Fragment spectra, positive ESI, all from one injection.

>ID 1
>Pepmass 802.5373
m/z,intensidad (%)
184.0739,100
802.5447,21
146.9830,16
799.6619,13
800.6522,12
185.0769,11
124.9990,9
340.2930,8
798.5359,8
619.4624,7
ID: Ion C46H77NO8P+, likely [M+H]+ of C46H76NO8P; structure open. Likely class: Glycerophospholipids. Confidence 0.87. RT 746 s.

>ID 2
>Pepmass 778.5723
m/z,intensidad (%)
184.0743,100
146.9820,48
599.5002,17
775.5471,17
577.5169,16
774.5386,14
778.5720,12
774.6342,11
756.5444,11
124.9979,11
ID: Best ion formula, uncertain: C45H81NO7P+. Another ion of the same compound would help confirm this. Confidence 0.63. RT 676 s.
Peak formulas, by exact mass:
  778.5720 = precursor
  577.5169 = C37H69O4+

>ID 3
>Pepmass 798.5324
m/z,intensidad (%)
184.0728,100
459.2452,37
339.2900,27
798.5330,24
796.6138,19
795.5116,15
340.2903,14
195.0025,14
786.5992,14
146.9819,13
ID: Best ion formula, uncertain: C41H78NNaO10P+. Another ion of the same compound would help confirm this. Confidence 0.62. RT 750 s.
Peak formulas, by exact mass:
  798.5330 = precursor
  195.0025 = C3H9NaO6P+

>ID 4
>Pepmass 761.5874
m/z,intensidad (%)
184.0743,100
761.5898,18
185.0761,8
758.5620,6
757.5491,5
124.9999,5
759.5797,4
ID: Likely the lipid PC 34:1 (C42H82NO8P, [M+H]+). What was isolated is the M+1 isotope of that ion. Confidence 0.79. RT 667 s.

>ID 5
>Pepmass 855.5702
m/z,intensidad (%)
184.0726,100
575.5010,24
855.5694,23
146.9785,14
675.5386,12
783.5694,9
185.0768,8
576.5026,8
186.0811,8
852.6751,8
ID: Likely the lipid PC 42:10 (C50H80NO8P, [M+H]+). What was isolated is the M+1 isotope of that ion. Confidence 0.82. RT 719 s.

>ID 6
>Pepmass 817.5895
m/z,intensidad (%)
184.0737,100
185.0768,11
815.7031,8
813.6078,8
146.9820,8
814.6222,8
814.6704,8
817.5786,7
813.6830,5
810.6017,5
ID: Best ion formula, uncertain: C46H84NNaO7P+. Likely class: Glycerophospholipids. What was isolated is the M+1 isotope of that ion. Confidence 0.75. RT 670 s.

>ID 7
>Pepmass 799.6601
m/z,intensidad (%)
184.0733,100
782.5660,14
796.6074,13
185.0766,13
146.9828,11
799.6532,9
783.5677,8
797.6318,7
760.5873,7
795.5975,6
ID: Likely the lipid SM 41:2;O2 (C46H91N2O6P, [M+H]+). A better scan would help confirm this. Confidence 0.84. RT 704 s.

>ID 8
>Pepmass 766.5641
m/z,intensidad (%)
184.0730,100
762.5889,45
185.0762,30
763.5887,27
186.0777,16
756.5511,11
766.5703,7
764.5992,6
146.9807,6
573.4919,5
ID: Best ion formula, uncertain: C40H81NO10P+. A better scan would help confirm this. RT 713 s.

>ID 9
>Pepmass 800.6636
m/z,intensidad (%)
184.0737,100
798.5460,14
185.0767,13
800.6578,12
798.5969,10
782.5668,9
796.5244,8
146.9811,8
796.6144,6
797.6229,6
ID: Tentatively the lipid SM 38:1;O2 (C43H87N2O6P, [M+CH3CN+H]+). Another ion of the same compound would help confirm this. Confidence 0.53. RT 725 s.

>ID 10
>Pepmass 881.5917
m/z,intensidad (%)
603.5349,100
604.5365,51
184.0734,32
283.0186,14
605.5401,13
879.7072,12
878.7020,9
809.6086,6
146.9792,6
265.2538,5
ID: Best ion formula, uncertain: C45H87NO13P+. What was isolated is the M+1 isotope of that ion. Confidence 0.51. RT 754 s.

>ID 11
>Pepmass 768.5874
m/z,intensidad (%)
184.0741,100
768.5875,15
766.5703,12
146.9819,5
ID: Likely the lipid PC O-36:4 (C44H82NO7P, [M+H]+). A better scan would help confirm this. Confidence 0.71. RT 656 s.

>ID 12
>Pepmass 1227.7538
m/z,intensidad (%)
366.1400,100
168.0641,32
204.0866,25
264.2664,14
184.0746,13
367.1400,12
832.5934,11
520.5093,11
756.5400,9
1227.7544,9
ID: [M+H]+ of C60H110N2O23; a weak lead is CCCCCCCCCCCCCC=CC(O)C(COC1OC(CO)C(OC2OC(CO)C(OC3OC(CO)C(O)C(O)C3NC(C)=O)C(OC3OC(CO)C(O)C(O)C3O)C2O)C(O)C1O)NC(=O)CCCCCCCCCCCCCCC or something close to it. Confidence 0.51. RT 671 s.
Peak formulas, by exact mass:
  1227.7544 = precursor
  367.1400 = C18H23O8+
  366.1400 = C14H24NO10+
  264.2664 = C18H34N+
  204.0866 = C8H14NO5+
  168.0641 = C8H10NO3+

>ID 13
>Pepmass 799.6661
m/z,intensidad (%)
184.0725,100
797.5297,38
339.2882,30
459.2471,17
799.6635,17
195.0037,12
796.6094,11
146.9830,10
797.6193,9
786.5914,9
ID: Best ion formula, uncertain: C46H92N2O6P+. Confidence 0.76. RT 746 s.
Peak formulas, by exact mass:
  799.6635 = precursor
  339.2882 = C21H39O3+

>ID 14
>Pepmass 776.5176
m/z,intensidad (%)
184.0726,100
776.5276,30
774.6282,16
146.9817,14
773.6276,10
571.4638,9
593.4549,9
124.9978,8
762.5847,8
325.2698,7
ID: Ion C44H75NO8P+, likely [M+H]+ of C44H74NO8P; structure open. A better scan would help confirm this. Confidence 0.75. RT 734 s.

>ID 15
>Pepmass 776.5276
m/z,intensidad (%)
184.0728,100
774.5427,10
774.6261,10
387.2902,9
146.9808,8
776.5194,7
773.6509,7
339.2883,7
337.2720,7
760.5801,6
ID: Ion C44H75NO8P+, likely [M+H]+ of C44H74NO8P; structure open. Confidence 0.76. RT 721 s.
Peak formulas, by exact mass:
  776.5194 = precursor
  387.2902 = C25H39O3+
  339.2883 = C21H39O3+
  337.2720 = C21H37O3+

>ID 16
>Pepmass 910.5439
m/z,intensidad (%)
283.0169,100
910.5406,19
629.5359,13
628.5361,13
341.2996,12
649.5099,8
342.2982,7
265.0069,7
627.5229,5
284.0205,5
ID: Tentatively the lipid PI 38:4 (C47H83O13P, [M+Na]+). What was isolated is the M+1 isotope of that ion. Confidence 0.64. RT 736 s.

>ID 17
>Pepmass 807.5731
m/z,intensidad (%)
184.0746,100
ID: Likely the lipid PC 38:6 (C46H80NO8P, [M+H]+). What was isolated is the M+1 isotope of that ion. Confidence 0.71. RT 679 s.

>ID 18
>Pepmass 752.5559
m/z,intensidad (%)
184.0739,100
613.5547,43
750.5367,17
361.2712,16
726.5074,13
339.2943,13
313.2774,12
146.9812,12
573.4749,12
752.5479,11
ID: Best ion formula, uncertain: C43H79NO7P+. Confidence 0.71. RT 744 s.
Peak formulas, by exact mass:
  613.5547 = C41H73O3+
  361.2712 = C23H37O3+

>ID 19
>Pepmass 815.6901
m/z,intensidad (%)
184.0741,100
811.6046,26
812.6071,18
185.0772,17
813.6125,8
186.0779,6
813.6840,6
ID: Tentatively the lipid SM 42:2;O2 (C47H93N2O6P, [M+H]+). What was isolated is the M+2 isotope of that ion. Confidence 0.69. RT 669 s.

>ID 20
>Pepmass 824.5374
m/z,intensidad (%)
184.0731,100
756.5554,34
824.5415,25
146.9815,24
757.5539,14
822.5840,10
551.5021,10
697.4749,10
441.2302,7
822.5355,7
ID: Best ion formula, uncertain: C45H79NO10P+. Confidence 0.52. RT 705 s.
Peak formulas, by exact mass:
  551.5021 = C35H67O4+

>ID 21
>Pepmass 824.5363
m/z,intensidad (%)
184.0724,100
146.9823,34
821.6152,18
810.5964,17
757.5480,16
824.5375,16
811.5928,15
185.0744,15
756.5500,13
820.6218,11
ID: Best ion formula, uncertain: C45H79NO10P+. RT 673 s.

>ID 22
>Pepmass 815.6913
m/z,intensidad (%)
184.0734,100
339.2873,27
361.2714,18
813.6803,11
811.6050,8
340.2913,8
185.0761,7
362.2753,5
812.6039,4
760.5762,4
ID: Tentatively the lipid SM 42:2;O2 (C47H93N2O6P, [M+H]+). What was isolated is the M+2 isotope of that ion. Confidence 0.53. RT 719 s.

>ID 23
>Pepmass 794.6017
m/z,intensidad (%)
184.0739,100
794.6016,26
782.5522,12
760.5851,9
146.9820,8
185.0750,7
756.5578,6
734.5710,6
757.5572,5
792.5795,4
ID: Ion C46H85NO7P+, likely [M+H]+ of C46H84NO7P; structure open. A better scan would help confirm this. Confidence 0.77. RT 701 s.

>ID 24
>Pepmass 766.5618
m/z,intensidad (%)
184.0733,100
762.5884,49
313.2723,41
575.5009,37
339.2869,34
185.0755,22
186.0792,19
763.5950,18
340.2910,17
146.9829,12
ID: Best ion formula, uncertain: C40H81NO10P+. Confidence 0.58. RT 746 s.
Peak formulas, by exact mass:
  339.2869 = C21H39O3+
  313.2723 = C19H37O3+

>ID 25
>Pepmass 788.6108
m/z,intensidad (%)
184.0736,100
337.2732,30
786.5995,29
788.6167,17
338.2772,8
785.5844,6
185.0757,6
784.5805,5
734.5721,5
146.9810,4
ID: Best ion formula, uncertain: C44H87NO8P+. Confidence 0.65. RT 703 s.
Peak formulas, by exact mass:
  788.6167 = precursor
  734.5721 = C40H81NO8P+ loss of C4H6
  337.2732 = C21H37O3+

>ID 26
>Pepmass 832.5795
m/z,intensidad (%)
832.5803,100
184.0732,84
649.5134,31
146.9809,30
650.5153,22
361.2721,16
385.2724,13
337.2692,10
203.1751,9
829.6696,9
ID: Best ion formula, uncertain: C46H84NNaO8P+. Confidence 0.61. RT 694 s.
Peak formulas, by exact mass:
  832.5803 = precursor
  337.2692 = C19H38NaO3+

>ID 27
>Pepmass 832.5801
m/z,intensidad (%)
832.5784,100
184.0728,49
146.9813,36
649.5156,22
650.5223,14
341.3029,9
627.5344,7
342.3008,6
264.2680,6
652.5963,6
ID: Best ion formula, uncertain: C46H84NNaO8P+. Confidence 0.61. RT 661 s.
Peak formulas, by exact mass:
  832.5784 = precursor
  342.3008 = C20H40NO3+
  341.3029 = C21H41O3+

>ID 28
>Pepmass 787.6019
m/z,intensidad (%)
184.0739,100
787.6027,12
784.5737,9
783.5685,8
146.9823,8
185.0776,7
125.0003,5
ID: Ion formula C44H85NO8P+; adduct and structure open. Likely class: Glycerophospholipids. What was isolated is the M+1 isotope of that ion. Confidence 0.93. RT 712 s.

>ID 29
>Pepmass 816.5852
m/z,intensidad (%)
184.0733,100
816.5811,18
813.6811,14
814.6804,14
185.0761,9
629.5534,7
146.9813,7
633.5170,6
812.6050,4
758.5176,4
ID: Best ion formula, uncertain: C46H84NNaO7P+. Another ion of the same compound would help confirm this. Confidence 0.54. RT 657 s.

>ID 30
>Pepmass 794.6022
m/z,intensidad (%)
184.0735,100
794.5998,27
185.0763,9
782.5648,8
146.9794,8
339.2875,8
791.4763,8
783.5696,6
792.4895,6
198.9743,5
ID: Ion C46H85NO7P+, likely [M+H]+ of C46H84NO7P; structure open. A better scan would help confirm this. Confidence 0.93. RT 734 s.
Peak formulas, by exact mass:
  794.5998 = precursor
  339.2875 = C21H39O3+

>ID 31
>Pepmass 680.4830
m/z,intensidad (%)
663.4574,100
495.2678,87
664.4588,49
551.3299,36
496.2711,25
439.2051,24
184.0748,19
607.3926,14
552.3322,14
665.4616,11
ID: Likely Tris(2,4-di-tert-butylphenyl)phosphate, CC(C)(C)c1ccc(OP(=O)(Oc2ccc(C(C)(C)C)cc2C(C)(C)C)Oc2ccc(C(C)(C)C)cc2C(C)(C)C)c(C(C)(C)C)c1 (C42H63O4P, [M+NH4]+). Confidence 0.83. RT 742 s.
Peak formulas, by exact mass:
  663.4574 = C42H64O4P+ loss of NH3
  607.3926 = C38H56O4P+ loss of C4H11N
  551.3299 = C34H48O4P+
  495.2678 = C30H40O4P+
  439.2051 = C26H32O4P+
Candidates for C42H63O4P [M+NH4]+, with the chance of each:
  Tris(2,4-di-tert-butylphenyl)phosphate, CC(C)(C)c1ccc(OP(=O)(Oc2ccc(C(C)(C)C)cc2C(C)(C)C)Oc2ccc(C(C)(C)C)cc2C(C)(C)C)c(C(C)(C)C)c1: 83%
  other: 17%

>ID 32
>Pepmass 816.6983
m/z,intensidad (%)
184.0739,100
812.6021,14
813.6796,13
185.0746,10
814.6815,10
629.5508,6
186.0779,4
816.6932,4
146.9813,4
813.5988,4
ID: Best ion formula, uncertain: C46H95N3O6P+. Another ion of the same compound would help confirm this. Confidence 0.62. RT 695 s.

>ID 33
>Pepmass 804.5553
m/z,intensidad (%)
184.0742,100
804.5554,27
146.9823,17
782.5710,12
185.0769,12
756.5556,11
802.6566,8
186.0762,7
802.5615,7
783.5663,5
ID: Ion C46H79NO8P+, likely [M+H]+ of C46H78NO8P; structure open. Confidence 0.73. RT 706 s.

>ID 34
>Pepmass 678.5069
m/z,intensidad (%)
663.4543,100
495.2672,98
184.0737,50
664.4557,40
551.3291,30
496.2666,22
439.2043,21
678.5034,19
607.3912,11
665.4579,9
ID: Ion formula C36H73NO8P+; adduct and structure open. Some main peaks are unassigned, so the spectrum may be mixed. RT 738 s.

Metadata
Organism: Homo sapiens
Acquired on: maXis
Preparation in this study: Tissue sections extracted with ethyl acetate:methanol:water 2:2:1 (1 ml/g), dried, analysed by LC-MS/MS on a maXis high-resolution QTOF.
Extract: ethyl acetate:methanol:water 2:2:1
Material: lung tissue
Clinical group: cystic fibrosis
Study: Cystic Fibrosis Human lung tissue
